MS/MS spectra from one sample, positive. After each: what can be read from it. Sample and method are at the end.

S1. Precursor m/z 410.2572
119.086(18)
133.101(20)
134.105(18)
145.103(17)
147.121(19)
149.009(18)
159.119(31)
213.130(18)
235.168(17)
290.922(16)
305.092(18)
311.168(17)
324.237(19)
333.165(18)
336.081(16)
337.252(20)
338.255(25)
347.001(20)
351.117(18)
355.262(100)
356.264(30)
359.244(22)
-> Low-mass fragments fit 133.101 C10H13+, 119.086 C9H11+. tR 345 s.

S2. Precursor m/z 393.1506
149.043(9)
159.008(10)
183.959(11)
200.134(12)
216.088(100)
217.092(22)
218.105(24) C12H14N2O2+•
240.089(29) C12H10N5O+ (C4H11NO5 lost)
246.100(14) C11H12N5O2+ (C5H9NO4 lost)
247.022(9)
258.100(9)
263.154(9)
300.107(49) C11H16N4O6+•
301.107(15) C15H15N3O4+•
307.139(10) C14H19N4O4+ (C2H2N2O2 lost)
315.112(11)
317.995(10)
327.160(9)
329.179(9)
355.954(11)
375.141(9) C16H19N6O5+ (H2O lost)
393.149(13) C16H21N6O6+ (precursor)
-> [M+H]+ of C16H20N6O6; best candidate, uncertain: COC(=O)NC(C(=O)OC)C(O)Cc1c(C)nc2n(C)c3nc[nH]c3c(=O)n12. tR 187 s.
Chance of each structure for C16H20N6O6 [M+H]+: COC(=O)NC(C(=O)OC)C(O)Cc1c(C)nc2n(C)c3nc[nH]c3c(=O)n12 0.67; other 0.33

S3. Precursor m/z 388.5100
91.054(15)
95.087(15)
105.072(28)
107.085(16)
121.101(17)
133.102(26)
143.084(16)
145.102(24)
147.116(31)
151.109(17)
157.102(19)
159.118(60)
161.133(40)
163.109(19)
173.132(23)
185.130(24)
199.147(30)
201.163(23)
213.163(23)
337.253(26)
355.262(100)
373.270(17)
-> Low-mass fragments fit 173.132 C13H17+, 161.133 C12H17+, 159.118 C12H15+, 147.116 C11H15+, 133.102 C10H13+, 121.101 C9H13+, 107.085 C8H11+, 91.054 C7H7+. tR 310 s.

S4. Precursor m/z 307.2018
101.949(9)
107.073(10)
108.079(11)
109.086(12)
116.965(9)
121.013(16)
121.091(10)
122.096(88) C8H12N+ (C9H15NO3 lost)
123.100(15)
127.112(9) C8H15O+ (C9H12N2O2 lost)
131.006(11)
137.010(10)
163.914(10)
164.109(25)
165.110(13)
172.020(16)
180.101(9) C10H14NO2+ (C7H13NO lost)
182.117(100) C10H16NO2+ (C7H11NO lost)
183.121(13)
237.084(9)
247.180(23) C15H23N2O+ (C2H4O2 lost)
305.152(19)
-> Best ion formula, uncertain: C17H27N2O3+. tR 277 s.

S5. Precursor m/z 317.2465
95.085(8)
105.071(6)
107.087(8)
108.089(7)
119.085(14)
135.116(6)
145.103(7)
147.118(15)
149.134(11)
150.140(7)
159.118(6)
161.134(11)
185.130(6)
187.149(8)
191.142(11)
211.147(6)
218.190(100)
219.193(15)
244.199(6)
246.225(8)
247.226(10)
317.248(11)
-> Best ion formula, uncertain: C21H33O2+. Some main peaks are unassigned, so the spectrum may be mixed. tR 332 s.

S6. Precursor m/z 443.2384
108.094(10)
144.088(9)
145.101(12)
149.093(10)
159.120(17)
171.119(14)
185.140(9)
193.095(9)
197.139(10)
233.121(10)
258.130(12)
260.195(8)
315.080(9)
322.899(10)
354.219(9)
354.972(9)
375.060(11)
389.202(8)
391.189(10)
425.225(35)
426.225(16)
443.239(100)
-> Best ion formula, uncertain: C24H36NaO6+. This scan alone may not settle the call. tR 269 s.

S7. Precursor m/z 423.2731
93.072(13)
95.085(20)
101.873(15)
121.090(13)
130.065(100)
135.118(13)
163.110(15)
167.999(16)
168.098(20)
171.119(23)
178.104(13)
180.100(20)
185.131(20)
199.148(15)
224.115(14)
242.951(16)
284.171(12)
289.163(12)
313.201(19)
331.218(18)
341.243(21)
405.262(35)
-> Low-mass fragments fit 130.065 C9H8N+, 95.085 C7H11+. tR 322 s.

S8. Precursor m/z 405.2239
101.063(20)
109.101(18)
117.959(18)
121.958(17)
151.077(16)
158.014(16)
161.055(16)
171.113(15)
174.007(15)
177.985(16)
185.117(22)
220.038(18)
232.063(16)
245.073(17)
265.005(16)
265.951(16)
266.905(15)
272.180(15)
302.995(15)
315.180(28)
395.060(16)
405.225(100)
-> Best ion formula, uncertain: C21H34NaO6+. Some main peaks are unassigned, so the spectrum may be mixed. tR 218 s.

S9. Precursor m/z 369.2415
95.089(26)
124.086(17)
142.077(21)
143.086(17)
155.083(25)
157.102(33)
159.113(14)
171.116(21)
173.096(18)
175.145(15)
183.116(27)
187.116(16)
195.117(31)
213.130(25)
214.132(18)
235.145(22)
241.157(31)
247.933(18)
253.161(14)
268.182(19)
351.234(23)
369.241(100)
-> Best ion formula, uncertain: C24H33O3+. tR 390 s.

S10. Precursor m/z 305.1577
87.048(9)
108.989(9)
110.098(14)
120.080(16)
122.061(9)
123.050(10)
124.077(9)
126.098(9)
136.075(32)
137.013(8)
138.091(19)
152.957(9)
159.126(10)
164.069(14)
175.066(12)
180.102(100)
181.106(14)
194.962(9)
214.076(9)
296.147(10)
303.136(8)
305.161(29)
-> Low-mass fragments fit 120.080 C8H10N+. tR 218 s.

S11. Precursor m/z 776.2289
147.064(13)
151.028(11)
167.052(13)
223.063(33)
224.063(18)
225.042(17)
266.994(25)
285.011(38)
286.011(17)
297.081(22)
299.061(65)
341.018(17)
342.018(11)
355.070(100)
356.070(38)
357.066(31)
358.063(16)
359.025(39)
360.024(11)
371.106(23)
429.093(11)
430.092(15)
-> Reads as siloxane background ion. This scan alone may not settle the call. tR 624 s.

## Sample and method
Species: Rattus norvegicus
MS platform: maXis
Preparation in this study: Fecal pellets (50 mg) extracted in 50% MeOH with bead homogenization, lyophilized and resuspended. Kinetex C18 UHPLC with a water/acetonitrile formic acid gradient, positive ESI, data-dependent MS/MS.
Sample metadata: material: feces; method: C18 reverse-phase LC-MS/MS, positive polarity
Title: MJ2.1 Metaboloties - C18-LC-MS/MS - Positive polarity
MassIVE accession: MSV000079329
